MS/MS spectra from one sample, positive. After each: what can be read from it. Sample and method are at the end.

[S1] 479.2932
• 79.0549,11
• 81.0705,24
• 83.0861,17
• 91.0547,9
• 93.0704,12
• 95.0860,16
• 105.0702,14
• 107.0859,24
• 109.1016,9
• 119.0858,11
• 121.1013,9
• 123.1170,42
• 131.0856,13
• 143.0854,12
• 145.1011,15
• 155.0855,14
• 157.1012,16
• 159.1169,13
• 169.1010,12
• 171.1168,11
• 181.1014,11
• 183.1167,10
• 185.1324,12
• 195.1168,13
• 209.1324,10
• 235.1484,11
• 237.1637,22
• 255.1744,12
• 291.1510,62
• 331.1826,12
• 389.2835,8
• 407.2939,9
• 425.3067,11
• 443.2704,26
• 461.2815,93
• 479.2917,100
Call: Small ions: 171.1168 C13H15+, 169.1010 C13H13+, 159.1169 C12H15+, 157.1012 C12H13+, 155.0855 C12H11+, 145.1011 C11H13+, 143.0854 C11H11+, 131.0856 C10H11+, 123.1170 C9H15+, 121.1013 C9H13+, 119.0858 C9H11+, 109.1016 C8H13+, 107.0859 C8H11+, 105.0702 C8H9+, 95.0860 C7H11+, 93.0704 C7H9+, 91.0547 C7H7+, 83.0861 C6H11+. No formula scored well. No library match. Elutes at 13.1 min.

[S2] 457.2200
• 71.0863,4 C5H11+
• 79.0548,7 C6H7+
• 81.0705,14 C6H9+
• 83.0497,4
• 83.0862,5 C6H11+
• 86.0970,8
• 87.0445,4 C4H7O2+
• 89.0603,19
• 91.0549,8 C7H7+
• 93.0704,11 C7H9+
• 95.0500,7 C6H7O+
• 95.0861,9 C7H11+
• 105.0702,9 C8H9+
• 107.0495,3
• 107.0859,7 C8H11+
• 109.1015,6 C8H13+
• 119.0856,7 C9H11+
• 121.0650,16 C8H9O+
• 121.1014,5 C9H13+
• 123.1168,3
• 124.0396,3
• 133.0862,9
• 133.1016,5 C10H13+
• 135.0805,5 C9H11O+
• 135.1170,4 C10H15+
• 145.1015,5 C11H13+
• 147.0050,4
• 149.0963,4
• 165.0159,14 C6H6NaO4+
• 165.0913,6 C10H13O2+
• 166.0189,4
• 291.2321,4
• 307.2274,4 C19H31O3+
• 315.1933,32 C18H28NaO3+
• 316.1965,100
• 360.1227,6
Call: C24H34NaO7+; most likely C24H34O7 as [M+Na]+. No structure assigned. Elutes at 13.1 min.

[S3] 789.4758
• 71.0862,16 C5H11+
• 77.0266,6
• 78.9477,5
• 81.0703,11 C6H9+
• 83.0497,17 C5H7O+
• 83.0859,7 C6H11+
• 85.1018,14 C6H13+
• 85.9778,6
• 87.0447,100 C4H7O2+
• 89.0602,36
• 91.0546,9 C7H7+
• 93.0706,11 C7H9+
• 95.0496,12 C6H7O+
• 95.0863,10 C7H11+
• 103.0394,21 C4H7O3+
• 105.0702,10 C8H9+
• 109.0656,9 C7H9O+
• 111.9764,7
• 133.0861,10
• 139.0390,15 C7H7O3+
• 151.0757,10 C9H11O2+
• 154.0623,8
• 165.0545,6 C9H9O3+
• 184.0745,9
• 237.1098,11 C11H18NaO4+
• 238.1127,7
• 245.1174,21 C15H17O3+
• 274.1201,14 C16H18O4+•
• 275.1329,6
• 362.2382,7
• 389.1458,14 C17H25O10+
• 423.1061,8
• 425.1938,7 C23H30NaO6+
• 747.4937,10
Call: Best ion formula, uncertain: C42H70NaO12+. Elutes at 13.1 min.
Ranked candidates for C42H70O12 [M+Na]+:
- CCOCC(=O)OC1CCC(C)(OC(C)OCC)C(OC(C)=O)C=CC(C)C(C(C)=CC=CC(C)CC2OC2C(C)C(CC)OC(C)OCC)OC(=O)C1 (0.14)
- CCOCCOC(CC)C(C)C1OC1CC(C)C=CC=C(C)C1OC(=O)CC(OC(=O)COCC)CCC(C)(OCCOCC)C(OC(C)=O)C=CC1C (0.10)
- none of these (0.76)

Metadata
Study organism: Streptomyces
Mass spectrometer: Q Exactive
Extract: methanol
Genotype: wild type
Study: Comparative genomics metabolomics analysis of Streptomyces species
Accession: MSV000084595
